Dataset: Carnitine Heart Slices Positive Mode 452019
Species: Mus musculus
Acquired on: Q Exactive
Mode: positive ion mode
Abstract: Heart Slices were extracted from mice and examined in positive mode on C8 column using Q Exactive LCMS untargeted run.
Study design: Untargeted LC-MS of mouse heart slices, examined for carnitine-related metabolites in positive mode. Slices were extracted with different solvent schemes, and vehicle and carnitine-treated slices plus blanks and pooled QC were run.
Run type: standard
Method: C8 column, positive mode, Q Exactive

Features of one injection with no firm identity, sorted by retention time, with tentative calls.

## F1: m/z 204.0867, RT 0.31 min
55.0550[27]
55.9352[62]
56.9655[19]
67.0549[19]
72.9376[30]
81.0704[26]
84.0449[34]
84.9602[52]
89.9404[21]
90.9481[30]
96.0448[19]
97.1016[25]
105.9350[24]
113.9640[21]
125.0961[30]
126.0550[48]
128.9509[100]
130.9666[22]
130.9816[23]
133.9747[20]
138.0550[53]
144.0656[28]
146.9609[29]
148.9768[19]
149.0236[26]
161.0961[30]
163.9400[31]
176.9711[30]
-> The ion is C8H14NO5+. This scan alone may not settle the call. Much of the strong signal is not assigned to this ion.

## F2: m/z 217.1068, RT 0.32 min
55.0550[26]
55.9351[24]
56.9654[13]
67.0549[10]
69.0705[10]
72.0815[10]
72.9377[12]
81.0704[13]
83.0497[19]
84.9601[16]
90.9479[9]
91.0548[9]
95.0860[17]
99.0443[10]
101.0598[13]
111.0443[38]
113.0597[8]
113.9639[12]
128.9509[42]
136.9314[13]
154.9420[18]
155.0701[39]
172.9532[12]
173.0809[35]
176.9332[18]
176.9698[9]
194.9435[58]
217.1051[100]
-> Mass differences fit C6H10O5 to 55.0550. Low-mass fragments fit 173.0809 C8H13O4+, 155.0701 C8H11O3+, 113.0597 C6H9O2+, 111.0443 C6H7O2+, 101.0598 C5H9O2+, 99.0443 C5H7O2+, 95.0860 C7H11+, 91.0548 C7H7+, 83.0497 C5H7O+, 81.0704 C6H9+. Often a marker: 91.0548 (benzyl or tropylium); isomers are possible.

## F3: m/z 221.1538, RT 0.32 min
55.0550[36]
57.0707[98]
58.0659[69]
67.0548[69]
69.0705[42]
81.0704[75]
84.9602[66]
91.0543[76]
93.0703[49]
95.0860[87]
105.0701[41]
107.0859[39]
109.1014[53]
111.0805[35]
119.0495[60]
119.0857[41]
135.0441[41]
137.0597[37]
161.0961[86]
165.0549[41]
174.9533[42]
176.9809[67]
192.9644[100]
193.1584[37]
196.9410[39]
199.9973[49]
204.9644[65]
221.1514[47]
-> Ion formula probably C14H21O2+.
Annotated peaks: 221.1514 precursor | 193.1584 C13H21O+ (CO lost) | 161.0961 C11H13O+ (C3H8O lost) | 137.0597 C8H9O2+ (C6H12 lost) | 135.0441 C8H7O2+ (C6H14 lost) | 119.0857 C9H11+ | 119.0495 C8H7O+ | 111.0805 C7H11O+ | 109.1014 C8H13+ | 107.0859 C8H11+ | 105.0701 C8H9+ | 95.0860 C7H11+ | 93.0703 C7H9+ | 91.0543 C7H7+ | 81.0704 C6H9+ | 69.0705 C5H9+ | 67.0548 C5H7+ | 57.0707 C4H9+ | 55.0550 C4H7+

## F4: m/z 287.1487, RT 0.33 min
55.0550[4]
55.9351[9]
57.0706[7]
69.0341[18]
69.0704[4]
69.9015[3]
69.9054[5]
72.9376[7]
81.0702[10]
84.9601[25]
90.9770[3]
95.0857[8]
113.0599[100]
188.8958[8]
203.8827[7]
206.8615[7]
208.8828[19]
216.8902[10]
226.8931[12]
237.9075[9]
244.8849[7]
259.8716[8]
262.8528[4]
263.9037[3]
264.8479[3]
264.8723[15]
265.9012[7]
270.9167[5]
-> Tentatively C=C(C)C(=O)OCCOCCOCCOC(=O)C(=C)C (C14H22O6, [M+H]+). This scan alone may not settle the call.
Possible structures for C14H22O6 [M+H]+ (probability): 0.62 C=C(C)C(=O)OCCOCCOCCOC(=O)C(=C)C | 0.38 other
Annotated peaks: 113.0599 C6H9O2+ | 95.0857 C7H11+ | 81.0702 C6H9+ | 69.0341 C4H5O+ | 57.0706 C4H9+

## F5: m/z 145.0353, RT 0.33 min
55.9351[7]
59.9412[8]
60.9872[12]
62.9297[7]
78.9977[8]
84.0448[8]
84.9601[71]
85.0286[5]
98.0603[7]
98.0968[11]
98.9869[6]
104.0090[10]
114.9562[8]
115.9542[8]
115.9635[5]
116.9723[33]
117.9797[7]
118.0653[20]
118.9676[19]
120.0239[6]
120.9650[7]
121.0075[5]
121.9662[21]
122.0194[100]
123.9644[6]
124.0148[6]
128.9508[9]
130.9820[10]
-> Low-mass fragments fit 85.0286 C4H5O2+.

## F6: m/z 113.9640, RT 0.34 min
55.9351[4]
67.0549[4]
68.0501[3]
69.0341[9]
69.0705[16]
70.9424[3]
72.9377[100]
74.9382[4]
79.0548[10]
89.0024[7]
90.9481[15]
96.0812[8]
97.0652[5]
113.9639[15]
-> Probably not a sample metabolite as such: iron adduct ion, FeC2H4NO+.

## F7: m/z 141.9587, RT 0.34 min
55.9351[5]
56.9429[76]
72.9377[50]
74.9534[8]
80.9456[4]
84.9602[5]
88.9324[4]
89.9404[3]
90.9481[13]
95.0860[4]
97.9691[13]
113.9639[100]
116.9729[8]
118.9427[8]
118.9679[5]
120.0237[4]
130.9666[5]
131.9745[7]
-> Reads as inorganic or metal-containing ion.

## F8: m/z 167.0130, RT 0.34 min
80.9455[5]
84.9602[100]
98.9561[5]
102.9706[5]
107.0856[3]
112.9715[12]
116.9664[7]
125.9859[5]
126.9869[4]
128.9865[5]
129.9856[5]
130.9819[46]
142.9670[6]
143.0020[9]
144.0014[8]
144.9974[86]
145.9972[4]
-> Reads as inorganic or metal-containing ion.
